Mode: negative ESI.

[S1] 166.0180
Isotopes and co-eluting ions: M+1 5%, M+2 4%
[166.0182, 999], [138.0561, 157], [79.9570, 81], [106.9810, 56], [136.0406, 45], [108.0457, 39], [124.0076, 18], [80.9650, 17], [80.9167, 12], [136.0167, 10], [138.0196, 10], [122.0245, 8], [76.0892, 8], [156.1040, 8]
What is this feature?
Composition C4H8NO4S-; not identified further. Retention 491 s.

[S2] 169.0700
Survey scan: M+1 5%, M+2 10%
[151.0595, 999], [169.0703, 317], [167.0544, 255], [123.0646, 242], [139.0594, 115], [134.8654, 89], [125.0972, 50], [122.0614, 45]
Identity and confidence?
Composition C8H10NO3-; not identified further. The selected precursor is its M+1 isotope peak. Retention 633 s.

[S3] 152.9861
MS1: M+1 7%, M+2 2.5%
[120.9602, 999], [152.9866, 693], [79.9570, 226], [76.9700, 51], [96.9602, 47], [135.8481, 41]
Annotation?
Tentatively 2-methoxy-2-oxoethanesulfonic acid, COC(=O)CS(=O)(=O)O (C3H6O5S, [M-H]-). Class: Organic sulfonic acids and derivatives. Retention 413 s.
Assigned peaks: 76.9700 CHO2S- (loss of C2H4O3); 96.9602 HO4S- (loss of C3H4O); 120.9602 C2HO4S- (loss of CH4O); 152.9866 precursor
Possible structures for C3H6O5S [M-H]- (probability): 2-methoxy-2-oxoethanesulfonic acid, COC(=O)CS(=O)(=O)O, p=0.53; other, p=0.47

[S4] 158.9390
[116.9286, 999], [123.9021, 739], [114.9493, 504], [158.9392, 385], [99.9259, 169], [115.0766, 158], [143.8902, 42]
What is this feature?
Reads as inorganic or metal-containing ion. Retention 408 s.

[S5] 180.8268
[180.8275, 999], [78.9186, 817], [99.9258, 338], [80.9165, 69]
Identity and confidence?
Reads as inorganic or metal-containing ion. The spectrum may be mixed. Retention 439 s.

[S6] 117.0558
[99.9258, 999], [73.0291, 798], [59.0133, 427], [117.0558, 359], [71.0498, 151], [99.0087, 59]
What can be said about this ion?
Composition C5H9O3-; not identified further. A better scan would help confirm this. The spectrum may be mixed. Retention 577 s.
Assigned peaks: 59.0133 C2H3O2- (loss of C3H6O); 71.0498 C4H7O- (loss of CH2O2); 73.0291 C3H5O2- (loss of C2H4O); 117.0558 precursor

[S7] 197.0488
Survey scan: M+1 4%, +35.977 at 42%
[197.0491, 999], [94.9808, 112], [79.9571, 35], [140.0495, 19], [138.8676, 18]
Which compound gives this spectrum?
Likely formula C6H14O5S ([M-H]-, ion C6H13O5S-). Class: Organic sulfonic acids and derivatives. Retention 425 s.
Assigned peaks: 94.9808 CH3O3S-; 197.0491 precursor

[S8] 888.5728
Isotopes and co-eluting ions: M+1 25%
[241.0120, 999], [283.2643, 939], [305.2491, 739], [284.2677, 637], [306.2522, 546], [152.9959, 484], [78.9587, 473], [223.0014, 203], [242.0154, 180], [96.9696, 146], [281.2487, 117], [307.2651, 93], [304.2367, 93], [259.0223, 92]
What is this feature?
Probably PI 38:3, C47H85O13P, as [M-H]-. The selected precursor is its M+1 isotope peak. Retention 645 s.

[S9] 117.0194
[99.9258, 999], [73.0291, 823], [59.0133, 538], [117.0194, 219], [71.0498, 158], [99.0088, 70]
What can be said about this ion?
Composition C4H5O4-; not identified further. The spectrum may be mixed. Retention 579 s.
Assigned peaks: 59.0133 C2H3O2- (loss of C2H2O2); 73.0291 C3H5O2- (loss of CO2); 99.0088 C4H3O3- (loss of H2O); 117.0194 precursor

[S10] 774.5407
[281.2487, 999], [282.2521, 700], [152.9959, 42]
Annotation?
Tentative composition C42H78O10P-. Retention 449 s.

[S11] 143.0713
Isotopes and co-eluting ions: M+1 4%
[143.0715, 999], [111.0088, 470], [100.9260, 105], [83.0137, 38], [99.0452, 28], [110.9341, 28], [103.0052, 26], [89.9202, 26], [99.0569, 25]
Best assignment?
Composition C7H11O3-; not identified further. Retention 455 s.

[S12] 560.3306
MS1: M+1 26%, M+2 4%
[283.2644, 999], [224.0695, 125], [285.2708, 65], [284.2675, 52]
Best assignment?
A weak lead: LPC 18:0, C26H54NO7P, [M+Cl]-. The selected precursor is its M+2 isotope peak. Retention 656 s.

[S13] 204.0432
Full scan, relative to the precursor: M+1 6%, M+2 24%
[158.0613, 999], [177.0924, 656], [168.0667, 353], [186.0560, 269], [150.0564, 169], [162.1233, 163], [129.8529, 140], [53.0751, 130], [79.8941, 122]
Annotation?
Composition C8H11ClNO3-; not identified further. This ion alone may not settle the call. Retention 611 s.

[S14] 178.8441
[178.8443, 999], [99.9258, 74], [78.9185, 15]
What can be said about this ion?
Reads as inorganic or metal-containing ion. Retention 441 s.

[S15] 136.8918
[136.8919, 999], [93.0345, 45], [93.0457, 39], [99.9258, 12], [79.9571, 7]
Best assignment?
Reads as inorganic or metal-containing ion. A better scan would help confirm this. Retention 540 s.

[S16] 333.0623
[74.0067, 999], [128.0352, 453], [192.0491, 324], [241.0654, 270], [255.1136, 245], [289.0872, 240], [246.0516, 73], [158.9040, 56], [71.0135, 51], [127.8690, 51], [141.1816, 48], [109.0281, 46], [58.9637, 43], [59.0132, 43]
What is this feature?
Tentatively 5'-methylthioadenosine, CSCC1OC(n2cnc3c(N)ncnc32)C(O)C1O (C11H15N5O3S, [M+Cl]-). The selected precursor is its M+1 isotope peak. The spectrum may be mixed. Retention 529 s.

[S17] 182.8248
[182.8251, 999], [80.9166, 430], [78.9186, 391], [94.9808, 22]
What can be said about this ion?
Reads as inorganic or metal-containing ion. Retention 430 s.

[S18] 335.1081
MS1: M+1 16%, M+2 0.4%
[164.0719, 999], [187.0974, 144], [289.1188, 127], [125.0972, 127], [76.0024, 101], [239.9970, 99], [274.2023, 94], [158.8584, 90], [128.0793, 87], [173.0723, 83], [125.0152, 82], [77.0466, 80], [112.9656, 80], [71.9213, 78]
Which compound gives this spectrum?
Likely formula C15H18N2O2S ([M+HCOO]-, ion C16H19N2O4S-). This ion alone may not settle the call. Retention 543 s.
Assigned peaks: 125.0972 C8H13O-; 164.0719 C9H10NO2-; 173.0723 C10H9N2O-; 187.0974 C9H15O4-; 289.1188 C15H17N2O4- (loss of CH2S)

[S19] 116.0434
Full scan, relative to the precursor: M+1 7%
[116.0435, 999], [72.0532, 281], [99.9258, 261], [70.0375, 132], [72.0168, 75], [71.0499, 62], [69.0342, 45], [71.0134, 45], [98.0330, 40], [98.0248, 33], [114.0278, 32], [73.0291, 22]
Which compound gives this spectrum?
Composition C5H7O3-; not identified further. The selected precursor is its M+1 isotope peak. Retention 581 s.

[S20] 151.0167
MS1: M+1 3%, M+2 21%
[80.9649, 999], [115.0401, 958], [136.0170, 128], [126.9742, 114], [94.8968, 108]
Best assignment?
Reads as inorganic or metal-containing ion. A better scan would help confirm this. Retention 467 s.

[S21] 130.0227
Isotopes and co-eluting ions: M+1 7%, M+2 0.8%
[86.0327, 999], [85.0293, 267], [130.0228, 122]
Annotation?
Composition C5H5O4-; not identified further. The selected precursor is its M+1 isotope peak. Retention 538 s.

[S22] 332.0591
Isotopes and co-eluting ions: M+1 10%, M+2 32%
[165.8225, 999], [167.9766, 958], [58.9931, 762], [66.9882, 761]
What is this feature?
Tentative composition C11H15ClN5O3S-. A better scan would help confirm this. Much of the strong signal is not assigned to this ion. Retention 548 s.

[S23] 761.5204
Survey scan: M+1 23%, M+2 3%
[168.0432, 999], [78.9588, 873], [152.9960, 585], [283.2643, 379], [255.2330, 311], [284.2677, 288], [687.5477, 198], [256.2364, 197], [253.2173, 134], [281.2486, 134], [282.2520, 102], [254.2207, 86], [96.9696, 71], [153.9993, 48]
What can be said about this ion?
Probably PS 34:1, C40H76NO10P, as [M-H]-. The selected precursor is its M+1 isotope peak. Retention 648 s.

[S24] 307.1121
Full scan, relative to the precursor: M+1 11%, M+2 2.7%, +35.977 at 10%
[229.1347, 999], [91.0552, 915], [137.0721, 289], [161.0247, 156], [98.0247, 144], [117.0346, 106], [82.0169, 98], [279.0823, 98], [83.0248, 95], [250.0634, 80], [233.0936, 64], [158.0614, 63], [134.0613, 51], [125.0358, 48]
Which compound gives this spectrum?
Tentatively benzylpenilloic acid, CC1(C)SC(CNC(=O)Cc2ccccc2)NC1C(=O)O (C15H20N2O3S, [M-H]-). Class: Carboxylic acids and derivatives. Retention 636 s.
Assigned peaks: 83.0248 C3H3N2O-; 91.0552 C7H7-; 98.0247 C4H4NO2-; 117.0346 C8H5O-; 125.0358 C5H5N2O2-; 134.0613 C8H8NO-; 137.0721 C7H9N2O-; 158.0614 C10H8NO-; 161.0247 C9H5O3-; 229.1347 C14H17N2O- (loss of CH2O2S); 233.0936 C12H13N2O3- (loss of C3H6S)
Possible structures for C15H20N2O3S [M-H]- (probability): benzylpenilloic acid, CC1(C)SC(CNC(=O)Cc2ccccc2)NC1C(=O)O, p=0.56; CC1(C)CNC(C(NC(=O)Cc2ccccc2)C(=O)O)S1, p=0.03; other, p=0.41

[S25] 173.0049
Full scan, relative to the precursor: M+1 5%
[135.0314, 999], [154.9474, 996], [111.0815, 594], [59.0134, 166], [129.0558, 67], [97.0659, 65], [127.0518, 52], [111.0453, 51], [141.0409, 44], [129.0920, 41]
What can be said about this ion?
Composition C5H4ClN4O-; not identified further. The selected precursor is its M+2 isotope peak. Retention 710 s.

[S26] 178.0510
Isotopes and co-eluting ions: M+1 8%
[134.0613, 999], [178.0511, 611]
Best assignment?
[M-H]- of C9H9NO3; a weak lead is Hippuric acid, O=C(O)CNC(=O)c1ccccc1 or something close to it. Retention 649 s.
Assigned peaks: 134.0613 C8H8NO- (loss of CO2); 178.0511 precursor
Possible structures for C9H9NO3 [M-H]- (probability): Hippuric acid, O=C(O)CNC(=O)c1ccccc1, p=0.37; other, p=0.63

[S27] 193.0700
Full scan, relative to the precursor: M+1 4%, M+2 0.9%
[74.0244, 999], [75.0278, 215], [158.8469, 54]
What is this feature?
[M-H]- of C10H11NO3, probably Phenylacetylglycine, O=C(O)CNC(=O)Cc1ccccc1. The selected precursor is its M+1 isotope peak. Retention 538 s.

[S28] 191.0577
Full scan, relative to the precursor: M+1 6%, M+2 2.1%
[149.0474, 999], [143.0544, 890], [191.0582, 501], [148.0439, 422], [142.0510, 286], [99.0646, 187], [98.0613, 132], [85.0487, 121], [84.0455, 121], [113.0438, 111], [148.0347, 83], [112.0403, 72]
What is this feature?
Composition C7H12NO3S-; not identified further. The selected precursor is its M+1 isotope peak. Retention 687 s.

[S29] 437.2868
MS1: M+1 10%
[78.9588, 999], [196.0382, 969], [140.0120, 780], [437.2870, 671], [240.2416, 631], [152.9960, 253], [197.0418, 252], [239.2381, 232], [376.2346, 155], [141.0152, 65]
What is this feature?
Composition C21H43NO6P-; not identified further. Class: Glycerophospholipids. The selected precursor is its M+1 isotope peak. Retention 682 s.

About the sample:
Organism or sample type: Mus musculus
Instrument: Thermo Exactive Plus Orbitrap
Treatment: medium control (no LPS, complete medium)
Method: HILIC, negative mode
Genotype: wild type
Material: bone marrow-derived macrophages
Time: 9 h
Sample: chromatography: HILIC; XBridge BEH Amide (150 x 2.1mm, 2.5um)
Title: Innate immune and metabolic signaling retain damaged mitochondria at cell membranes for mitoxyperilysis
